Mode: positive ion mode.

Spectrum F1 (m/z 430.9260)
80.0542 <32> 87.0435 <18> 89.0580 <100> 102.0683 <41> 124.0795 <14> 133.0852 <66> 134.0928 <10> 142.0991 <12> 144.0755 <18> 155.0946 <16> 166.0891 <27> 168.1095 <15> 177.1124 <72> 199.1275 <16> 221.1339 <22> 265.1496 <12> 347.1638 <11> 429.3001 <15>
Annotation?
Low-mass fragments fit 144.0755 C5H10N3O2+, 87.0435 C4H7O2+. Retention time: 224 s.

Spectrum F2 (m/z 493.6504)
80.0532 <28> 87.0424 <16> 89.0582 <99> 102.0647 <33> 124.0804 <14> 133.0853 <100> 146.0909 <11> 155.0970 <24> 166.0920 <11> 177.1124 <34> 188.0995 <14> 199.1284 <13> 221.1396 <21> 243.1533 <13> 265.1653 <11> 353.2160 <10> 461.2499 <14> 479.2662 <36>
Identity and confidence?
Unknown. Retention time: 231 s.

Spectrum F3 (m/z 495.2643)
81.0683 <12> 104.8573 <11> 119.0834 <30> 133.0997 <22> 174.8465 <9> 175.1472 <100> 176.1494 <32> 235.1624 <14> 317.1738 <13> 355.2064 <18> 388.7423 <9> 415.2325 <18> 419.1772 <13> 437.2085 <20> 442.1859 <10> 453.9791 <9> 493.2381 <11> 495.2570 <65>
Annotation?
No annotation. Retention time: 327 s.

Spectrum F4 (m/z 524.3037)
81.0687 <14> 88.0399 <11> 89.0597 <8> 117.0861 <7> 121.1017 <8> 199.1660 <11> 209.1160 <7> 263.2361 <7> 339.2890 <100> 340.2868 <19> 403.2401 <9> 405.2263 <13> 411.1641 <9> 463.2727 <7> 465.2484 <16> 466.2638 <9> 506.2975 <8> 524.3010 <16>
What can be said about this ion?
Low-mass fragments fit 121.1017 C9H13+, 89.0597 C4H9O2+, 88.0399 C3H6NO2+. Retention time: 346 s.

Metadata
Source: Homo sapiens
Acquired on: maXis impact HD
Study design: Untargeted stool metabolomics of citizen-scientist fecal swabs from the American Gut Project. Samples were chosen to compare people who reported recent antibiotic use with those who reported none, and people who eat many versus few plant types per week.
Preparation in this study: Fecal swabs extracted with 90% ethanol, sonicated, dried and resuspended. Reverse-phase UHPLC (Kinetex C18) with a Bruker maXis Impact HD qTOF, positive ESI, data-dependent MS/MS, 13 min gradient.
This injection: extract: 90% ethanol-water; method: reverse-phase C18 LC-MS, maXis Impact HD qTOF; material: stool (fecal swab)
Project: American Gut Phase 1 - Metabolomics
MassIVE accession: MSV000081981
